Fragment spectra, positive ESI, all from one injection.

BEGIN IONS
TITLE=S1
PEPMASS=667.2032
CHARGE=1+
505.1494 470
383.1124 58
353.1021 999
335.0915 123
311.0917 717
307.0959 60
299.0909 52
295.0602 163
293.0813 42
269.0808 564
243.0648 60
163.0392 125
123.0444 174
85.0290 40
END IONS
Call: Tentative composition C34H35O14+. (p = 0.83). Retention 254 s.
Peak assignments: 85.0290 = C4H5O2+ | 123.0444 = C7H7O2+ | 163.0392 = C9H7O3+ | 243.0648 = C14H11O4+ | 269.0808 = C16H13O4+ | 293.0813 = C18H13O4+ | 295.0602 = C17H11O5+ | 299.0909 = C17H15O5+ | 307.0959 = C19H15O4+ | 311.0917 = C18H15O5+ | 335.0915 = C20H15O5+ | 353.1021 = C20H17O6+ | 383.1124 = C21H19O7+ | 505.1494 = C28H25O9+

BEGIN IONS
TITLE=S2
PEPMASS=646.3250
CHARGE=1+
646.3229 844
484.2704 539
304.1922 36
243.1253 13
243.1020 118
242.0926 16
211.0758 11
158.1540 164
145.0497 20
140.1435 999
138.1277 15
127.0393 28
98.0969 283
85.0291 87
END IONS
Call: Mass differences fit C6H10O5 to 484.2704. By mass alone: 140.1435 C9H18N+, 98.0969 C6H12N+, 85.0291 C4H5O2+. Candidate ion formulas, none certain: C34H48NO11+, score 0.09. Retention 249 s.

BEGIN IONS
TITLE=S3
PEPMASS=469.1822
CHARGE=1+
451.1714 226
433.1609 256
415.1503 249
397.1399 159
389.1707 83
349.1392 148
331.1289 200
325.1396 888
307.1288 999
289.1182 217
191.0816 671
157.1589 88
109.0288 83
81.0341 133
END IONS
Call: Tentative composition C21H29N2O10+. (p = 0.85). Retention 265 s.
Peak assignments: 81.0341 = C5H5O+ | 109.0288 = C6H5O2+ | 157.1589 = C10H21O+ | 191.0816 = C10H11N2O2+ | 289.1182 = C15H17N2O4+ | 307.1288 = C15H19N2O5+ | 325.1396 = C15H21N2O6+ | 331.1289 = C17H19N2O5+ | 349.1392 = C17H21N2O6+ | 389.1707 = C20H25N2O6+ (loss of CH4O4) | 397.1399 = C21H21N2O6+ (loss of H8O4) | 415.1503 = C21H23N2O7+ (loss of 3 H2O) | 433.1609 = C21H25N2O8+ (loss of 2 H2O) | 451.1714 = C21H27N2O9+ (loss of H2O)

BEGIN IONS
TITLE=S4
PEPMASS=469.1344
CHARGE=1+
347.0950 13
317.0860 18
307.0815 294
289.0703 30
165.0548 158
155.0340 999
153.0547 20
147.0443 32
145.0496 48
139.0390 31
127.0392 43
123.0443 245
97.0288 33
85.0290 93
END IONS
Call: Likely formula C21H24O12 ([M+H]+, ion C21H25O12+). (p = 1.00). Retention 215 s.
Peak assignments: 85.0290 = C4H5O2+ | 123.0443 = C7H7O2+ | 127.0392 = C6H7O3+ | 145.0496 = C6H9O4+ | 155.0340 = C7H7O4+ | 165.0548 = C9H9O3+ | 307.0815 = C15H15O7+
Ranked candidates for C21H24O12 [M+H]+: OCC1OC(Oc2c(O)cc(O)c3c2OC(c2ccc(O)c(O)c2)C(O)C3)C(O)C(O)C1O: 13% | other: 87%

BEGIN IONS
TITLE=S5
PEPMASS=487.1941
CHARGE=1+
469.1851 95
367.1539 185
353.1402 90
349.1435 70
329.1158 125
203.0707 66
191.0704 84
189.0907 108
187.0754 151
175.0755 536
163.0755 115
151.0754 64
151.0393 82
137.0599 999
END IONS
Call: Tentative composition C21H31N2O11+. This scan alone may not settle the call. (p = 0.54). Retention 232 s.
Peak assignments: 137.0599 = C8H9O2+ | 151.0393 = C8H7O3+ | 151.0754 = C9H11O2+ | 163.0755 = C10H11O2+ | 175.0755 = C11H11O2+ | 187.0754 = C12H11O2+ | 189.0907 = C12H13O2+ | 191.0704 = C11H11O3+ | 203.0707 = C12H11O3+

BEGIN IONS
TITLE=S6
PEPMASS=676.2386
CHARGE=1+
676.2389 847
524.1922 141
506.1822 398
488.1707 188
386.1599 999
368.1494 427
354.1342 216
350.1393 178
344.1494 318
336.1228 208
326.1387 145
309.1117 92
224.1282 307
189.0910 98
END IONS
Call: Likely formula C36H37NO12 ([M+H]+, ion C36H38NO12+). (p = 0.90). Retention 117 s.
Peak assignments: 189.0910 = C12H13O2+ | 224.1282 = C12H18NO3+ | 309.1117 = C19H17O4+ | 326.1387 = C19H20NO4+ | 336.1228 = C20H18NO4+ | 344.1494 = C19H22NO5+ | 350.1393 = C21H20NO4+ | 354.1342 = C20H20NO5+ | 368.1494 = C21H22NO5+ | 386.1599 = C21H24NO6+ | 488.1707 = C28H26NO7+ | 506.1822 = C28H28NO8+ | 524.1922 = C28H30NO9+ | 676.2389 = C36H38NO12+ (precursor)

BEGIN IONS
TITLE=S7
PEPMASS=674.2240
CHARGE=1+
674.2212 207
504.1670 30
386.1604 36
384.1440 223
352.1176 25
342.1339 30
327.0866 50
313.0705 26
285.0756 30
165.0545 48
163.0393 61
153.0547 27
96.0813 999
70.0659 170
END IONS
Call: By mass alone: 96.0813 C6H10N+, 70.0659 C4H8N+. Commonly read as 70.0659 (proline immonium), though other structures fit. Candidate ion formulas, none certain: C36H36NO12+, score 0.46. Retention 116 s.

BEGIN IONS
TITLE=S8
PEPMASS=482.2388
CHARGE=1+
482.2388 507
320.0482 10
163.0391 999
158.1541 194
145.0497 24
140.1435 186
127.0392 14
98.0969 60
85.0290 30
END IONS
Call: Candidate ion formulas, none certain: C24H36NO9+, score 0.85; C25H40NO4S2+, score 0.11. Under C24H36NO9+: main product ions: 163.0391 C9H7O3+, 158.1541 C9H20NO+. Retention 239 s.

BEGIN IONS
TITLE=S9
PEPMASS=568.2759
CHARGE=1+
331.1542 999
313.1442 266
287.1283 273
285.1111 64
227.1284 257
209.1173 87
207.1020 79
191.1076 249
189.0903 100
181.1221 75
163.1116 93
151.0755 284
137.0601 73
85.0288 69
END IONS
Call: Likely formula C28H38O11 ([M+NH4]+, ion C28H42NO11+). (p = 0.86). Retention 262 s.
Peak assignments: 85.0288 = C4H5O2+ | 137.0601 = C8H9O2+ | 151.0755 = C9H11O2+ | 163.1116 = C11H15O+ | 181.1221 = C11H17O2+ | 189.0903 = C12H13O2+ | 191.1076 = C12H15O2+ | 207.1020 = C12H15O3+ | 209.1173 = C12H17O3+ | 227.1284 = C12H19O4+ | 285.1111 = C17H17O4+ | 287.1283 = C17H19O4+ | 313.1442 = C19H21O4+ | 331.1542 = C19H23O5+

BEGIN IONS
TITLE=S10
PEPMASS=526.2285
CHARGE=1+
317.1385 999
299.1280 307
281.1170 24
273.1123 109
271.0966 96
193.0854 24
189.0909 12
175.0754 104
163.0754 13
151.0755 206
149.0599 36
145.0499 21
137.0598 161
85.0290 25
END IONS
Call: [M+NH4]+ of C25H32O11; a weak lead is 4,7'-Epoxy-3'-methoxy-4',5,9,9'-lignanetetrol 9'-glucoside, COc1cc(C2Oc3c(O)cc(CCCO)cc3C2COC2OC(CO)C(O)C(O)C2O)ccc1O or something close to it. Likely class: 2-arylbenzofuran flavonoids. (p = 0.52). Retention 203 s.
Peak assignments: 137.0598 = C8H9O2+ | 151.0755 = C9H11O2+ | 175.0754 = C11H11O2+ | 271.0966 = C16H15O4+ | 273.1123 = C16H17O4+ | 299.1280 = C18H19O4+ | 317.1385 = C18H21O5+
Ranked candidates for C25H32O11 [M+NH4]+: 4,7'-Epoxy-3'-methoxy-4',5,9,9'-lignanetetrol 9'-glucoside, COc1cc(C2Oc3c(O)cc(CCCO)cc3C2COC2OC(CO)C(O)C(O)C2O)ccc1O: 28% | Massonianoside D, COc1cc(C2Oc3c(O)cc(CCCO)cc3C2CO)ccc1OC1OC(CO)C(O)C(O)C1O: 4% | other: 68%

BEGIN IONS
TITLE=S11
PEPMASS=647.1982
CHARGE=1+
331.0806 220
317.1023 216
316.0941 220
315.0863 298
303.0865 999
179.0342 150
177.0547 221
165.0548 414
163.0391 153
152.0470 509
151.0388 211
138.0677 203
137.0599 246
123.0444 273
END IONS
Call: Tentative composition C31H35O15+. (p = 0.58). Retention 258 s.
Peak assignments: 123.0444 = C7H7O2+ | 137.0599 = C8H9O2+ | 138.0677 = C8H10O2+• | 151.0388 = C8H7O3+ | 152.0470 = C8H8O3+• | 163.0391 = C9H7O3+ | 165.0548 = C9H9O3+ | 177.0547 = C10H9O3+ | 179.0342 = C9H7O4+ | 303.0865 = C16H15O6+ | 315.0863 = C17H15O6+ | 316.0941 = C17H16O6+• | 317.1023 = C17H17O6+ | 331.0806 = C17H15O7+

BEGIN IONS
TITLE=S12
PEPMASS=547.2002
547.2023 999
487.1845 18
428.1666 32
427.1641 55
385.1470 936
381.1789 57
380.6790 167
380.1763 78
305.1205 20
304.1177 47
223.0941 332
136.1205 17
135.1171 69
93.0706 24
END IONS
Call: Likely formula C22H36O14 ([M+Na]+, ion C22H36NaO14+). This scan alone may not settle the call. (p = 0.90). Retention 235 s.
Peak assignments: 135.1171 = C10H15+ | 223.0941 = C10H16NaO4+ | 385.1470 = C16H26NaO9+ | 547.2023 = C22H36NaO14+ (precursor)

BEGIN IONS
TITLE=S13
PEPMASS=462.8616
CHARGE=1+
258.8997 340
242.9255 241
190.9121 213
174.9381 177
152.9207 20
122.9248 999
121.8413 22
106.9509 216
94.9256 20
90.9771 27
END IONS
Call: Likely inorganic or metal-containing ion. (p = 0.80). Retention 107 s.

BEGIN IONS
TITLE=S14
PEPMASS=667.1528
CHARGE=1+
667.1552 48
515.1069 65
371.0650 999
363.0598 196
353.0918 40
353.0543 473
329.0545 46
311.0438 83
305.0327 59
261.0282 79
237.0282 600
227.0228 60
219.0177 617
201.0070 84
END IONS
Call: Tentative composition C29H31O18+. This scan alone may not settle the call. Retention 201 s.

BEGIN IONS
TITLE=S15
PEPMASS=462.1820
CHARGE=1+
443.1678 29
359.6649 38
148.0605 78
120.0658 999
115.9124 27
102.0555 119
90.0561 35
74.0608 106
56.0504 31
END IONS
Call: By mass alone: 120.0658 C4H10NO3+, 102.0555 C4H8NO2+, 74.0608 C3H8NO+. Candidate ion formulas, none certain: C16H32NO14+, score 0.83. Retention 111 s.

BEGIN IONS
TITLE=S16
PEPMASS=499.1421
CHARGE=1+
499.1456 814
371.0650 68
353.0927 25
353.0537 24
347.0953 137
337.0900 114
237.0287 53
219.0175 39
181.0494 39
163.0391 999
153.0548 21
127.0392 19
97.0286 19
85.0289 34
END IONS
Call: Tentative composition C20H28NaO13+. (p = 0.81). Retention 200 s.
Peak assignments: 163.0391 = C9H7O3+ | 337.0900 = C14H18NaO8+ | 347.0953 = C12H20NaO10+ | 499.1456 = C20H28NaO13+ (precursor)

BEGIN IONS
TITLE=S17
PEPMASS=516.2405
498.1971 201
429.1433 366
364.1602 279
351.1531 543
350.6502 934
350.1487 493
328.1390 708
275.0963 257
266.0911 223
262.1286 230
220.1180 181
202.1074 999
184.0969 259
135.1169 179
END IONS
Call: By mass alone: 135.1169 C10H15+. Retention 255 s.

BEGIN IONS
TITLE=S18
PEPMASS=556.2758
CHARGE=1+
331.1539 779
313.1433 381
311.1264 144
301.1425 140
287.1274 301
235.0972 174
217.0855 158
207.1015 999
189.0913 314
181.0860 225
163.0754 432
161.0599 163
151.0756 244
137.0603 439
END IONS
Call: Tentative composition C27H42NO11+. (p = 0.51). Retention 244 s.
Peak assignments: 137.0603 = C8H9O2+ | 151.0756 = C9H11O2+ | 161.0599 = C10H9O2+ | 163.0754 = C10H11O2+ | 181.0860 = C10H13O3+ | 189.0913 = C12H13O2+ | 207.1015 = C12H15O3+ | 217.0855 = C13H13O3+ | 235.0972 = C13H15O4+ | 287.1274 = C17H19O4+ | 301.1425 = C18H21O4+ | 331.1539 = C19H23O5+

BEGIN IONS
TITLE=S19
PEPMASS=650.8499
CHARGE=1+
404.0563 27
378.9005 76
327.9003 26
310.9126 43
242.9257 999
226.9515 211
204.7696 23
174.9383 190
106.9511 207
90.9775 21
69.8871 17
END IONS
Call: Likely inorganic or metal-containing ion. (p = 0.80). Retention 107 s.

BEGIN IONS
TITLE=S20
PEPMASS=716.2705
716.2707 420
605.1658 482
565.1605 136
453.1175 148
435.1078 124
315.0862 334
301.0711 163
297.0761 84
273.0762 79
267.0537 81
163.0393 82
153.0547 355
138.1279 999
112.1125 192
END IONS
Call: By mass alone: 153.0547 C8H9O3+, 138.1279 C9H16N+, 112.1125 C7H14N+. Candidate ion formulas, none certain: C39H42NO12+, score 0.50. Retention 222 s.

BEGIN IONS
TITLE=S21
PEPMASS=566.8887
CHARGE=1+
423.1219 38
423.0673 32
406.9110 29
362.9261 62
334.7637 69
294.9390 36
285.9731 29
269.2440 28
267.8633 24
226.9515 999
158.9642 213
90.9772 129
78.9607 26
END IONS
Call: Likely inorganic or metal-containing ion. (p = 0.80). Retention 107 s.

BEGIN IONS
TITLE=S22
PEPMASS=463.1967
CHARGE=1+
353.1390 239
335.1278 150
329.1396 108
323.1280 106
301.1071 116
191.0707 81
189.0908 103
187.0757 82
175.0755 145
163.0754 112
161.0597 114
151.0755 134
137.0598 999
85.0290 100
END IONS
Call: Tentative composition C24H31O9+. (p = 0.81). Retention 252 s.
Peak assignments: 85.0290 = C4H5O2+ | 137.0598 = C8H9O2+ | 151.0755 = C9H11O2+ | 161.0597 = C10H9O2+ | 163.0754 = C10H11O2+ | 175.0755 = C11H11O2+ | 187.0757 = C12H11O2+ | 189.0908 = C12H13O2+ | 191.0707 = C11H11O3+ | 301.1071 = C17H17O5+ | 329.1396 = C19H21O5+ | 335.1278 = C21H19O4+ | 353.1390 = C21H21O5+

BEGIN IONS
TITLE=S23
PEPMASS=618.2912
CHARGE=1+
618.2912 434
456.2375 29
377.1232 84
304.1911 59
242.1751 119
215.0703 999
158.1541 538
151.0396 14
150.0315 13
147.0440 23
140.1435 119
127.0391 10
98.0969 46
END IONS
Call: Candidate ion formulas, none certain: C32H44NO11+, score 0.64. Under C32H44NO11+: fragments: 377.1232 C19H21O8+, 304.1911 C18H26NO3+, 242.1751 C13H24NO3+, 215.0703 C13H11O3+, 158.1541 C9H20NO+. Retention 251 s.

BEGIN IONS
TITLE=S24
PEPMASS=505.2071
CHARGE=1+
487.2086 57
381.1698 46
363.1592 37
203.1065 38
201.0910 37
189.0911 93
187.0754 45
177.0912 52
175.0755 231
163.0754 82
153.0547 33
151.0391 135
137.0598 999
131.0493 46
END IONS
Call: Likely formula C26H32O10 ([M+H]+, ion C26H33O10+). (p = 0.84). Retention 231 s.
Peak assignments: 131.0493 = C9H7O+ | 137.0598 = C8H9O2+ | 151.0391 = C8H7O3+ | 163.0754 = C10H11O2+ | 175.0755 = C11H11O2+ | 177.0912 = C11H13O2+ | 187.0754 = C12H11O2+ | 189.0911 = C12H13O2+ | 381.1698 = C23H25O5+

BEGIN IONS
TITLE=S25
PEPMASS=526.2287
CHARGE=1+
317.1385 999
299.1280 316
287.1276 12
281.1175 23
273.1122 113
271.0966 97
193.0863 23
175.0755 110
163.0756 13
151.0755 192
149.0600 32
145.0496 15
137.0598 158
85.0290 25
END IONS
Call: [M+NH4]+ of C25H32O11; a weak lead is 4,7'-Epoxy-3'-methoxy-4',5,9,9'-lignanetetrol 9'-glucoside, COc1cc(C2Oc3c(O)cc(CCCO)cc3C2COC2OC(CO)C(O)C(O)C2O)ccc1O or something close to it. (p = 0.52). Retention 227 s.
Peak assignments: 137.0598 = C8H9O2+ | 151.0755 = C9H11O2+ | 175.0755 = C11H11O2+ | 271.0966 = C16H15O4+ | 273.1122 = C16H17O4+ | 299.1280 = C18H19O4+ | 317.1385 = C18H21O5+
Ranked candidates for C25H32O11 [M+NH4]+: 4,7'-Epoxy-3'-methoxy-4',5,9,9'-lignanetetrol 9'-glucoside, COc1cc(C2Oc3c(O)cc(CCCO)cc3C2COC2OC(CO)C(O)C(O)C2O)ccc1O: 28% | Massonianoside D, COc1cc(C2Oc3c(O)cc(CCCO)cc3C2CO)ccc1OC1OC(CO)C(O)C(O)C1O: 4% | other: 68%

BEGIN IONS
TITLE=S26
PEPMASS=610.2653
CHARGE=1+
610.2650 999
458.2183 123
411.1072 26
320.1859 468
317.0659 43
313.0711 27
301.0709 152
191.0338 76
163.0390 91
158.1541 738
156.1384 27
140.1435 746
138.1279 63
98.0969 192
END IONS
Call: Candidate ion formulas, none certain: C33H40NO10+, score 0.53. Under C33H40NO10+: fragment formulas: 458.2183 C25H32NO7+, 320.1859 C18H26NO4+, 317.0659 C16H13O7+, 301.0709 C16H13O6+, 191.0338 C10H7O4+, 163.0390 C9H7O3+, 158.1541 C9H20NO+, 140.1435 C9H18N+, 138.1279 C9H16N+, 98.0969 C6H12N+. Retention 234 s.

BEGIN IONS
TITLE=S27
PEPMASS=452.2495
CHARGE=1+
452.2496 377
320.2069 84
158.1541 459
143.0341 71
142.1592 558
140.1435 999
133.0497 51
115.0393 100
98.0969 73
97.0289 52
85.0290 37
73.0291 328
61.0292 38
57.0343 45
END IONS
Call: Tentative composition C20H38NO10+. (p = 0.51). Retention 243 s.
Peak assignments: 57.0343 = C3H5O+ | 73.0291 = C3H5O2+ | 97.0289 = C5H5O2+ | 98.0969 = C6H12N+ | 115.0393 = C5H7O3+ | 133.0497 = C5H9O4+ | 140.1435 = C9H18N+ | 142.1592 = C9H20N+ | 143.0341 = C6H7O4+ | 158.1541 = C9H20NO+ | 320.2069 = C15H30NO6+ | 452.2496 = C20H38NO10+ (precursor)

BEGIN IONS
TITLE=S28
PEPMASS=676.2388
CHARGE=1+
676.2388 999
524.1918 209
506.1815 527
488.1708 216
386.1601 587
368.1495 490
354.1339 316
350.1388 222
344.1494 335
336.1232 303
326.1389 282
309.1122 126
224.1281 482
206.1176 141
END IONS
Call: Likely formula C36H37NO12 ([M+H]+, ion C36H38NO12+). (p = 0.89). Retention 213 s.
Peak assignments: 206.1176 = C12H16NO2+ | 224.1281 = C12H18NO3+ | 309.1122 = C19H17O4+ | 326.1389 = C19H20NO4+ | 336.1232 = C20H18NO4+ | 344.1494 = C19H22NO5+ | 350.1388 = C21H20NO4+ | 354.1339 = C20H20NO5+ | 368.1495 = C21H22NO5+ | 386.1601 = C21H24NO6+ | 488.1708 = C28H26NO7+ | 506.1815 = C28H28NO8+ | 524.1918 = C28H30NO9+ | 676.2388 = C36H38NO12+ (precursor)

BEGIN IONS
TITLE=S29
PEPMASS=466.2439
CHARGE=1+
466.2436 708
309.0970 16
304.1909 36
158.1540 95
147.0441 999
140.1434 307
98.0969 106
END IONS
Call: Likely formula C24H35NO8 ([M+H]+, ion C24H36NO8+). (p = 0.76). Retention 228 s.
Peak assignments: 98.0969 = C6H12N+ | 140.1434 = C9H18N+ | 147.0441 = C9H7O2+ | 158.1540 = C9H20NO+ | 466.2436 = C24H36NO8+ (precursor)
Ranked candidates for C24H35NO8 [M+H]+: CC(CC1CCCCN1C)OC(=O)C=Cc1ccc(OC2OC(CO)C(O)C(O)C2O)cc1 (in silico): 14% | other: 86%

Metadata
Organism: Picea glauca
Mass spectrometer: Orbitrap Fusion
Material: leaf
Setting: botanical garden, adult live plants
Title: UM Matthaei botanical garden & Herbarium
